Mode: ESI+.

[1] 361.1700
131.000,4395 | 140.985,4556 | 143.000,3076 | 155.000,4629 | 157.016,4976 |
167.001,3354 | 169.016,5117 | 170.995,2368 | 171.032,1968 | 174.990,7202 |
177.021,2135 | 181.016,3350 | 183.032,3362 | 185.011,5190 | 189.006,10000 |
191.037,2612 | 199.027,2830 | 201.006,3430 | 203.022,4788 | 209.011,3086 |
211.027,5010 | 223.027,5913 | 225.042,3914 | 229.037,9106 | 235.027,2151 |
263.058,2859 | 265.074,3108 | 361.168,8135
Probably not a sample metabolite as such: nickel adduct ion, NiC17H35O2S+. Confidence 0.69. RT 469 s.

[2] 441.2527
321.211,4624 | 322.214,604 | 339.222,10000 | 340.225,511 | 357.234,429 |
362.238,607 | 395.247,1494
Mass differences fit CH2O2 to 395.247. Candidate ion formulas, none certain: C21H37N4O4S+ (90% of fragment height). RT 470 s.

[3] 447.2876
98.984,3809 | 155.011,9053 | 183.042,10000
Candidate ion formulas, none certain: C23H44O6P+ (86% of fragment height). The first would be C23H43O6P as [M+H]+. Under C23H44O6P+: peaks explained: 183.042 C5H12O5P+, 155.011 C3H8O5P+, 98.984 H4O4P+. RT 470 s.

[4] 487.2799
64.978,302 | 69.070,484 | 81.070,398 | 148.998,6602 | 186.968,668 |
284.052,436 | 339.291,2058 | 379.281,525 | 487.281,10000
Tentatively CCCCCCCCC=CCCCCCCCC(=O)OCC(O)COP(=O)(O)OCC or a related isomer (C23H45O7P, [M+Na]+). Class: Glycerophospholipids. Confidence 0.52. RT 471 s.
Candidates for C23H45O7P [M+Na]+, with the chance of each: CCCCCCCCC=CCCCCCCCC(=O)OCC(O)COP(=O)(OC)OC (0.30); CCCCCCCCC=CCCCCCCCC(=O)OCC(O)COP(=O)(O)OCC (0.25); CCCCCCCCC=CCCCCCCCC(=O)OC(CO)COP(=O)(OC)OC (in silico) (0.04); not listed (0.41)
Peak formulas, by exact mass: 487.281 C23H45NaO7P+ (precursor); 339.291 C21H39O3+; 148.998 C2H7NaO4P+; 81.070 C6H9+; 69.070 C5H9+

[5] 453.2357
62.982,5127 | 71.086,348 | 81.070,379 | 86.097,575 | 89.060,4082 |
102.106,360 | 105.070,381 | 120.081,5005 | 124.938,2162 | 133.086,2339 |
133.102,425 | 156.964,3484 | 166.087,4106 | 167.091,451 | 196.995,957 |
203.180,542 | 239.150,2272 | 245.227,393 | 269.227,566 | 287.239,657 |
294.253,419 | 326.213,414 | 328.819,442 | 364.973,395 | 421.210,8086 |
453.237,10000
Mass differences fit CH4O to 421.210. Low-mass fragments fit 166.087 C9H12NO2+, 133.102 C10H13+, 133.086 C6H13O3+, 120.081 C8H10N+, 89.060 C4H9O2+, 86.097 C5H12N+. RT 471 s.

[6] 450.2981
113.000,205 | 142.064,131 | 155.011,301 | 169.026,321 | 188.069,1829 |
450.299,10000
Probably FA 18:2 amide of phenylalanine, C27H41NO3, as [M+Na]+. Another ion of the same compound would help confirm this. Confidence 0.87. RT 472 s.
Peak formulas, by exact mass: 450.299 C27H41NNaO3+ (precursor); 188.069 C9H11NNaO2+; 169.026 C9H6NaO2+; 142.064 C8H9NNa+

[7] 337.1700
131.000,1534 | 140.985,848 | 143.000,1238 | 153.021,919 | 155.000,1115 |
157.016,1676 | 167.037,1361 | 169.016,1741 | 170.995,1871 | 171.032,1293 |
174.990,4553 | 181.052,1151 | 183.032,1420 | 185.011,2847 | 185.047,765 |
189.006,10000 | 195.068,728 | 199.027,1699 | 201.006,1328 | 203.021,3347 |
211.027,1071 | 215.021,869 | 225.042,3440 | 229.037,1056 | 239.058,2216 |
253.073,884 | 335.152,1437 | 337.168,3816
Probably not a sample metabolite as such: nickel adduct ion, NiC15H35O2S+. Confidence 0.66. RT 473 s.

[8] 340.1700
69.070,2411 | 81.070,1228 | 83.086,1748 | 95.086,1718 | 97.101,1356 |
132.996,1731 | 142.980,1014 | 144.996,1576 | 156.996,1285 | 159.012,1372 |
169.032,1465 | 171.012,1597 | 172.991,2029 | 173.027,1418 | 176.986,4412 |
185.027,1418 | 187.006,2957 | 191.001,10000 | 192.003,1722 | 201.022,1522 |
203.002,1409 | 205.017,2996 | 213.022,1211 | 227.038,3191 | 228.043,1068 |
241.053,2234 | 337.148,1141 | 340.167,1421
Low-mass fragments fit 97.101 C7H13+, 95.086 C7H11+, 83.086 C6H11+, 81.070 C6H9+, 69.070 C5H9+. RT 474 s.

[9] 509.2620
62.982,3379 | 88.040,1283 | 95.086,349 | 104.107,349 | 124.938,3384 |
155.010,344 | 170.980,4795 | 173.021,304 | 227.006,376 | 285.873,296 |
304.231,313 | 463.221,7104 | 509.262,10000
Mass differences fit C2H6O to 463.221. Low-mass fragments fit 88.040 C3H6NO2+. RT 474 s.

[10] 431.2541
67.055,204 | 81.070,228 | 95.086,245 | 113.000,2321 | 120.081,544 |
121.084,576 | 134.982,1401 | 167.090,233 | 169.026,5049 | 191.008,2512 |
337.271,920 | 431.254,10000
Low-mass fragments fit 120.081 C8H10N+. Candidate ion formulas, none certain: C20H41NaO6P+ (74% of fragment height). RT 475 s.

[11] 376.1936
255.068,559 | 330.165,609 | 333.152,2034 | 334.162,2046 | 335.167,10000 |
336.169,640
Candidate ion formulas, none certain: C21H30NO3S+ (49% of fragment height). RT 476 s.

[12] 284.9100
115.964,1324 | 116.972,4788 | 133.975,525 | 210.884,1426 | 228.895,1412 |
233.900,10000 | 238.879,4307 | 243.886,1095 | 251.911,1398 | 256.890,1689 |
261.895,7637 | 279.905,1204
Likely inorganic or metal-containing ion. Confidence 0.80. RT 476 s.

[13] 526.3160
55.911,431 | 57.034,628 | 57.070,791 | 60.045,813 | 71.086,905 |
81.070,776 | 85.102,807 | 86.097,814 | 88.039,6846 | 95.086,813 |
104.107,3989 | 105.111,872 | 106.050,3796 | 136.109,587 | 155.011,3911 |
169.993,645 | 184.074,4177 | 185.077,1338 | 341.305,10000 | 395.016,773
Tentatively the lipid LPS 18:0 (C24H48NO9P, [M+H]+). Confidence 0.90. RT 479 s.
Peak formulas, by exact mass: 341.305 C21H41O3+; 184.074 C5H15NO4P+; 155.011 C3H8O5P+; 106.050 C3H8NO3+; 104.107 C5H14NO+; 95.086 C7H11+; 88.039 C3H6NO2+; 86.097 C5H12N+; 85.102 C6H13+; 81.070 C6H9+; 71.086 C5H11+; 60.045 C2H6NO+; 57.070 C4H9+; 57.034 C3H5O+

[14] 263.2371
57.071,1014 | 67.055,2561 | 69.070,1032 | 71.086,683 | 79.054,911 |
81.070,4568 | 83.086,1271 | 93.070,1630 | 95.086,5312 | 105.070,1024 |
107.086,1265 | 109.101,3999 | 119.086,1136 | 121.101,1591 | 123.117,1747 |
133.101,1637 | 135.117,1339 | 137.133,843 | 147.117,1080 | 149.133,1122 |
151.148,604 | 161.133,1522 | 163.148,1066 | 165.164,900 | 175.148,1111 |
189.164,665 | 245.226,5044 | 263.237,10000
Ion formula C18H31O+; adduct and structure open. Class: Fatty Acyls. Confidence 1.00. RT 479 s.
Peak formulas, by exact mass: 263.237 C18H31O+ (precursor); 245.226 C18H29+ (loss of H2O); 189.164 C14H21+ (loss of C4H10O); 175.148 C13H19+ (loss of C5H12O); 165.164 C12H21+ (loss of C6H10O); 163.148 C12H19+; 161.133 C12H17+; 151.148 C11H19+; 149.133 C11H17+; 147.117 C11H15+; 137.133 C10H17+; 135.117 C10H15+; 133.101 C10H13+; 123.117 C9H15+; 121.101 C9H13+; 119.086 C9H11+; 109.101 C8H13+; 107.086 C8H11+; 105.070 C8H9+; 95.086 C7H11+; 93.070 C7H9+; 83.086 C6H11+; 81.070 C6H9+; 79.054 C6H7+; 71.086 C5H11+; 69.070 C5H9+; 67.055 C5H7+; 57.071 C4H9+

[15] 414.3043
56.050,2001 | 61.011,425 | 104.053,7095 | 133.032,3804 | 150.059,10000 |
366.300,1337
Probably FA 18:1 amide of methionine, C23H43NO3S, as [M+H]+. Confidence 0.79. RT 480 s.
Peak formulas, by exact mass: 366.300 C22H40NO3+ (loss of CH4S); 150.059 C5H12NO2S+; 133.032 C5H9O2S+; 104.053 C4H10NS+; 61.011 C2H5S+; 56.050 C3H6N+

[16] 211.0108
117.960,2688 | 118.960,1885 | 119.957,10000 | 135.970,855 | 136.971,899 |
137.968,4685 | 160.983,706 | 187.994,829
Likely inorganic or metal-containing ion. Confidence 0.80. RT 480 s.

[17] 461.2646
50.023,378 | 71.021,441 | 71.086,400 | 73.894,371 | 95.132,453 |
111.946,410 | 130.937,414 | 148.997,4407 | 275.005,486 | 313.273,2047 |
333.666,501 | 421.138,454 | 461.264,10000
Ion C21H43NaO7P+, likely [M+Na]+ of C21H43O7P; structure open. Class: Glycerophospholipids. This scan alone may not settle the call. Confidence 0.73. RT 481 s.
Candidates for C21H43O7P [M+Na]+, with the chance of each: CCCCCCCCCCCCCCCC(=O)OCC(O)COP(=O)(OC)OC (0.17); CCCCCCCCCCCCCCCC(=O)OCC(O)COP(=O)(O)OCC (0.16); not listed (0.67)
Peak formulas, by exact mass: 461.264 C21H43NaO7P+ (precursor); 313.273 C19H37O3+; 148.997 C2H7NaO4P+; 71.086 C5H11+

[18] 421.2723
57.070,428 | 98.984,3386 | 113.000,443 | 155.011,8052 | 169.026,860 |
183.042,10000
Tentative composition C21H42O6P+. Confidence 0.58. RT 481 s.
Peak formulas, by exact mass: 183.042 C5H12O5P+; 169.026 C4H10O5P+; 155.011 C3H8O5P+; 113.000 CH6O4P+; 98.984 H4O4P+; 57.070 C4H9+

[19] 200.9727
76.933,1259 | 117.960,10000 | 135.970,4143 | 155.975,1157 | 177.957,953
Likely inorganic or metal-containing ion. Confidence 0.80. RT 483 s.

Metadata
Organism: Mus musculus
Acquired on: Q Exactive
Study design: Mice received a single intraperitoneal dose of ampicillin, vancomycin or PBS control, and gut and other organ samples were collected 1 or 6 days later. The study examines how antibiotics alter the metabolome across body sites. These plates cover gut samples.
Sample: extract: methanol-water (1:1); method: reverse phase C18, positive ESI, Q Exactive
Dataset: ABX 3D Mouse Plates 1-16
Keywords: 3DMouse
Accession: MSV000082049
